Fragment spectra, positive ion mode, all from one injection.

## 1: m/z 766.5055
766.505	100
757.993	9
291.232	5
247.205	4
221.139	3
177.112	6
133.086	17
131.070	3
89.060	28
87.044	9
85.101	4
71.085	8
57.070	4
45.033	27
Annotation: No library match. Formula: undetermined. By mass alone: 133.086 C6H13O3+, 131.070 C6H11O3+, 89.060 C4H9O2+, 87.044 C4H7O2+, 85.101 C6H13+, 71.085 C5H11+, 57.070 C4H9+, 45.033 C2H5O+. Commonly read as 133.086 (polyethylene glycol unit), 89.060 (polyethylene glycol unit), though other structures fit.

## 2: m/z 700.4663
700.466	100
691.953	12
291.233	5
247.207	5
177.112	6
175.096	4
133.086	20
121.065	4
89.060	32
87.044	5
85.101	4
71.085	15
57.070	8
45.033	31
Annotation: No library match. Formula: undetermined. By mass alone: 133.086 C6H13O3+, 121.065 C8H9O+, 89.060 C4H9O2+, 87.044 C4H7O2+, 85.101 C6H13+, 71.085 C5H11+, 57.070 C4H9+, 45.033 C2H5O+. Commonly read as 133.086 (polyethylene glycol unit), 89.060 (polyethylene glycol unit), though other structures fit.

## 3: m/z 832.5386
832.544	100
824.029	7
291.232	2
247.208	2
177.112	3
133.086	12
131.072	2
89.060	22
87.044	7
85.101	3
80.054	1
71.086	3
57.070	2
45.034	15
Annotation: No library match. Formula: undetermined. By mass alone: 133.086 C6H13O3+, 89.060 C4H9O2+, 87.044 C4H7O2+, 85.101 C6H13+, 71.086 C5H11+, 57.070 C4H9+, 45.034 C2H5O+. Commonly read as 133.086 (polyethylene glycol unit), 89.060 (polyethylene glycol unit), though other structures fit.

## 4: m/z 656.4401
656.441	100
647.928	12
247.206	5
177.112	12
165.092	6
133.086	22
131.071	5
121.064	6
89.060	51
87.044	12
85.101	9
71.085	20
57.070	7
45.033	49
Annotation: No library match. Formula: undetermined. By mass alone: 133.086 C6H13O3+, 131.071 C6H11O3+, 121.064 C8H9O+, 89.060 C4H9O2+, 87.044 C4H7O2+, 85.101 C6H13+, 71.085 C5H11+, 57.070 C4H9+, 45.033 C2H5O+. Commonly read as 133.086 (polyethylene glycol unit), 89.060 (polyethylene glycol unit), though other structures fit.

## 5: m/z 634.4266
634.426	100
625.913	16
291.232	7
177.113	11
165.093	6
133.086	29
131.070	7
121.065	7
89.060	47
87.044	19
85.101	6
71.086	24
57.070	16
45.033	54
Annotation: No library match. Formula: undetermined. By mass alone: 133.086 C6H13O3+, 131.070 C6H11O3+, 121.065 C8H9O+, 89.060 C4H9O2+, 87.044 C4H7O2+, 85.101 C6H13+, 71.086 C5H11+, 57.070 C4H9+, 45.033 C2H5O+. Commonly read as 133.086 (polyethylene glycol unit), 89.060 (polyethylene glycol unit), though other structures fit.

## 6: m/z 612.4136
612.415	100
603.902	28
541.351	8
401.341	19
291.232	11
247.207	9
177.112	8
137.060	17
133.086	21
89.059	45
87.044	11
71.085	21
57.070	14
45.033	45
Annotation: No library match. Formula: undetermined. By mass alone: 137.060 C8H9O2+, 133.086 C6H13O3+, 89.059 C4H9O2+, 87.044 C4H7O2+, 71.085 C5H11+, 57.070 C4H9+, 45.033 C2H5O+. Commonly read as 133.086 (polyethylene glycol unit), 89.059 (polyethylene glycol unit), though other structures fit.

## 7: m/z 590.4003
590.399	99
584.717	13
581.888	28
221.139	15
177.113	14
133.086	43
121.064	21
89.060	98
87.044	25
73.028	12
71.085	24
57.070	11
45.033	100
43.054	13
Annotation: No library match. Formula: undetermined. By mass alone: 133.086 C6H13O3+, 89.060 C4H9O2+, 87.044 C4H7O2+, 73.028 C3H5O2+, 71.085 C5H11+, 57.070 C4H9+, 45.033 C2H5O+, 43.054 C3H7+. Commonly read as 133.086 (polyethylene glycol unit), 89.060 (polyethylene glycol unit), though other structures fit.

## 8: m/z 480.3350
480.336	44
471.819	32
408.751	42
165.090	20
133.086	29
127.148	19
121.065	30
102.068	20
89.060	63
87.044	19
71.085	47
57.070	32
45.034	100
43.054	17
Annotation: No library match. Formula: undetermined. By mass alone: 133.086 C6H13O3+, 121.065 C8H9O+, 89.060 C4H9O2+, 87.044 C4H7O2+, 57.070 C4H9+, 45.034 C2H5O+, 43.054 C3H7+. Commonly read as 133.086 (polyethylene glycol unit), 89.060 (polyethylene glycol unit), though other structures fit.

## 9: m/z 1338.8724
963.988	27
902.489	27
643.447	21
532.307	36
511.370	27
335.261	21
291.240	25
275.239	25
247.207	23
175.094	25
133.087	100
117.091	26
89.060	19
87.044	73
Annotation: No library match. Formula: undetermined. By mass alone: 117.091 C6H13O2+, 89.060 C4H9O2+, 87.044 C4H7O2+. Commonly read as 89.060 (polyethylene glycol unit), though other structures fit.

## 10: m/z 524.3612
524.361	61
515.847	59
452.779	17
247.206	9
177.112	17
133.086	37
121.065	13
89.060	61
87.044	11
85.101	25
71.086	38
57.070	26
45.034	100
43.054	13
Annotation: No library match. Formula: undetermined. By mass alone: 133.086 C6H13O3+, 121.065 C8H9O+, 89.060 C4H9O2+, 87.044 C4H7O2+, 85.101 C6H13+, 71.086 C5H11+, 57.070 C4H9+, 45.034 C2H5O+, 43.054 C3H7+. Commonly read as 133.086 (polyethylene glycol unit), 89.060 (polyethylene glycol unit), though other structures fit.

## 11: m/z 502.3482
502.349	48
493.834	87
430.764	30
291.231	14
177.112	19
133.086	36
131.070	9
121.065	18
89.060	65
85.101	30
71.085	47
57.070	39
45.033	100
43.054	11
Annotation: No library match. Formula: undetermined. By mass alone: 133.086 C6H13O3+, 131.070 C6H11O3+, 121.065 C8H9O+, 89.060 C4H9O2+, 85.101 C6H13+, 71.085 C5H11+, 57.070 C4H9+, 45.033 C2H5O+, 43.054 C3H7+. Commonly read as 133.086 (polyethylene glycol unit), 89.060 (polyethylene glycol unit), though other structures fit.

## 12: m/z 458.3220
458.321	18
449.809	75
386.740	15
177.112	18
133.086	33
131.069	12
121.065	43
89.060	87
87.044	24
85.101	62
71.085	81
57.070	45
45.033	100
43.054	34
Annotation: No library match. Tentative formulas, best first: C23H44N3O6+ 0.25. By mass alone: 133.086 C6H13O3+, 121.065 C8H9O+, 89.060 C4H9O2+, 87.044 C4H7O2+, 85.101 C6H13+, 71.085 C5H11+, 57.070 C4H9+, 45.033 C2H5O+, 43.054 C3H7+. Commonly read as 133.086 (polyethylene glycol unit), 89.060 (polyethylene glycol unit), though other structures fit.

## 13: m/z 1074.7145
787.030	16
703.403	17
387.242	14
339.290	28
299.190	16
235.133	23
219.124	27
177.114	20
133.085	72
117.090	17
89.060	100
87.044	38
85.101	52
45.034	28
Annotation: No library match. Formula: undetermined. By mass alone: 89.060 C4H9O2+, 87.044 C4H7O2+, 45.034 C2H5O+. Commonly read as 89.060 (polyethylene glycol unit), though other structures fit.

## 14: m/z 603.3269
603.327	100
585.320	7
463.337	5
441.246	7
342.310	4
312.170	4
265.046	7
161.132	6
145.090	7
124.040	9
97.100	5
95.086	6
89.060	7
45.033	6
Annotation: Best ion formula, uncertain: C28H53NaO10P+.

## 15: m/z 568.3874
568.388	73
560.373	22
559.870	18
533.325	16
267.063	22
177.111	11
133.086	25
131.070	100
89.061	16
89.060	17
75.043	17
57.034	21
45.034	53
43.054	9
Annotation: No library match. Formula: undetermined. By mass alone: 133.086 C6H13O3+, 131.070 C6H11O3+, 89.060 C4H9O2+, 57.034 C3H5O+, 45.034 C2H5O+, 43.054 C3H7+. Commonly read as 133.086 (polyethylene glycol unit), 89.060 (polyethylene glycol unit), though other structures fit.

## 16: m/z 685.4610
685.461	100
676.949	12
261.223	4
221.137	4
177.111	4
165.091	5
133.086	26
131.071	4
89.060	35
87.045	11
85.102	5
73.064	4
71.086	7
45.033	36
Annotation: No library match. Formula: undetermined. By mass alone: 133.086 C6H13O3+, 131.071 C6H11O3+, 89.060 C4H9O2+, 71.086 C5H11+, 45.033 C2H5O+. Commonly read as 133.086 (polyethylene glycol unit), 89.060 (polyethylene glycol unit), though other structures fit.

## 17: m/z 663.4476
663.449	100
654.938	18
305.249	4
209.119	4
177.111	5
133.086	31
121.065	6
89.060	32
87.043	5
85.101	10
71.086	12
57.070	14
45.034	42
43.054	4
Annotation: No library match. Formula: undetermined. By mass alone: 133.086 C6H13O3+, 121.065 C8H9O+, 89.060 C4H9O2+, 85.101 C6H13+, 71.086 C5H11+, 57.070 C4H9+, 45.034 C2H5O+, 43.054 C3H7+. Commonly read as 133.086 (polyethylene glycol unit), 89.060 (polyethylene glycol unit), though other structures fit.

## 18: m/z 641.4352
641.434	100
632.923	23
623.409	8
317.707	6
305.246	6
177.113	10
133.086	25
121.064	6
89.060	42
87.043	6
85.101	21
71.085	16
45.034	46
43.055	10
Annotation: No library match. Formula: undetermined. By mass alone: 133.086 C6H13O3+, 89.060 C4H9O2+, 85.101 C6H13+, 71.085 C5H11+, 45.034 C2H5O+, 43.055 C3H7+. Commonly read as 133.086 (polyethylene glycol unit), 89.060 (polyethylene glycol unit), though other structures fit.

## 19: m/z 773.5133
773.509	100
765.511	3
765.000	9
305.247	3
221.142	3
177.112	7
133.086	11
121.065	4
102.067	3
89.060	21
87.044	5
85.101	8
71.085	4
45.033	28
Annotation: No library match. Formula: undetermined. By mass alone: 133.086 C6H13O3+, 121.065 C8H9O+, 89.060 C4H9O2+, 85.101 C6H13+, 71.085 C5H11+, 45.033 C2H5O+. Commonly read as 133.086 (polyethylene glycol unit), 89.060 (polyethylene glycol unit), though other structures fit.

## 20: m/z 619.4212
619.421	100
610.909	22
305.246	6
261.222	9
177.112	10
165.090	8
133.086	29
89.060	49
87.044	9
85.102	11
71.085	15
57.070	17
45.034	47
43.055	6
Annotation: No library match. Formula: undetermined. By mass alone: 133.086 C6H13O3+, 89.060 C4H9O2+, 87.044 C4H7O2+, 85.102 C6H13+, 71.085 C5H11+, 57.070 C4H9+, 45.034 C2H5O+, 43.055 C3H7+. Commonly read as 133.086 (polyethylene glycol unit), 89.060 (polyethylene glycol unit), though other structures fit.

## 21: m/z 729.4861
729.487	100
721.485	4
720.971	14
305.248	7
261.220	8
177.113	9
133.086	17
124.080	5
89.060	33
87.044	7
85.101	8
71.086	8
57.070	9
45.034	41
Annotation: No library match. Formula: undetermined. By mass alone: 133.086 C6H13O3+, 89.060 C4H9O2+, 87.044 C4H7O2+, 85.101 C6H13+, 71.086 C5H11+, 57.070 C4H9+, 45.034 C2H5O+. Commonly read as 133.086 (polyethylene glycol unit), 89.060 (polyethylene glycol unit), though other structures fit.

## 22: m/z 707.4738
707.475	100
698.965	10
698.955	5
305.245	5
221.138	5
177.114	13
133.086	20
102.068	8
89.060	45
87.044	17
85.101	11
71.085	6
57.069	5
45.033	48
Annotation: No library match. Formula: undetermined. By mass alone: 133.086 C6H13O3+, 89.060 C4H9O2+, 87.044 C4H7O2+, 71.085 C5H11+, 45.033 C2H5O+. Commonly read as 133.086 (polyethylene glycol unit), 89.060 (polyethylene glycol unit), though other structures fit.

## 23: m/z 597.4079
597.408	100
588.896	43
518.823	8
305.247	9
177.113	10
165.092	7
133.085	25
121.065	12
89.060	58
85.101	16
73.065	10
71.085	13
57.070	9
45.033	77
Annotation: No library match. Formula: undetermined. By mass alone: 121.065 C8H9O+, 89.060 C4H9O2+, 73.065 C4H9O+, 71.085 C5H11+, 57.070 C4H9+, 45.033 C2H5O+. Commonly read as 89.060 (polyethylene glycol unit), though other structures fit.

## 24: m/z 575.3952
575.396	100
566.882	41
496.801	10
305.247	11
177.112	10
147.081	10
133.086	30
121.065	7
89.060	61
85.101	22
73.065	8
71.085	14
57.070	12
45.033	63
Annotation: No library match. Formula: undetermined. By mass alone: 133.086 C6H13O3+, 121.065 C8H9O+, 89.060 C4H9O2+, 85.101 C6H13+, 73.065 C4H9O+, 71.085 C5H11+, 57.070 C4H9+, 45.033 C2H5O+. Commonly read as 133.086 (polyethylene glycol unit), 89.060 (polyethylene glycol unit), though other structures fit.

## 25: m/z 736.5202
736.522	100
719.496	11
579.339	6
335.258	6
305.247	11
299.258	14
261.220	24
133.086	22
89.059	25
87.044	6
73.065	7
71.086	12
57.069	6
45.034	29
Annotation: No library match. Formula: undetermined. By mass alone: 133.086 C6H13O3+, 89.059 C4H9O2+, 87.044 C4H7O2+, 73.065 C4H9O+, 71.086 C5H11+, 45.034 C2H5O+. Commonly read as 133.086 (polyethylene glycol unit), 89.059 (polyethylene glycol unit), though other structures fit.

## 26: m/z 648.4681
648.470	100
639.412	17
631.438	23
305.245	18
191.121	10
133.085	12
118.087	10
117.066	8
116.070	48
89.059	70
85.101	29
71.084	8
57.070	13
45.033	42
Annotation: Best ion formula, uncertain: C34H66NO10+.
Fragment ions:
45.033 = C2H5O+
57.070 = C4H9+
85.101 = C6H13+
648.470 = C34H66NO10+ (precursor)

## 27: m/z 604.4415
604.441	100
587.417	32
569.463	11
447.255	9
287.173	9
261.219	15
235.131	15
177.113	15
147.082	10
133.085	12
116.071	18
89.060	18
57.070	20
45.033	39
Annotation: Best ion formula, uncertain: C32H62NO9+. This spectrum alone may not be enough to confirm it.
Fragment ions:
45.033 = C2H5O+
57.070 = C4H9+
587.417 = C32H59O9+ loss of NH3
604.441 = C32H62NO9+ (precursor)

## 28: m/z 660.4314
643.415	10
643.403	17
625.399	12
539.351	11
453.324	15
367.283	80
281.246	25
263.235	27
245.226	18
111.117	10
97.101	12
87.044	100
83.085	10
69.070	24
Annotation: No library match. Formula: undetermined. By mass alone: 111.117 C8H15+, 97.101 C7H13+, 87.044 C4H7O2+, 69.070 C5H9+.

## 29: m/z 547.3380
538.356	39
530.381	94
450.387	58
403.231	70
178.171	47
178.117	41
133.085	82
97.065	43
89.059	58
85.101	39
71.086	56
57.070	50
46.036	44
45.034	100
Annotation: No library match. Formula: undetermined. By mass alone: 97.065 C6H9O+, 85.101 C6H13+, 57.070 C4H9+, 45.034 C2H5O+.
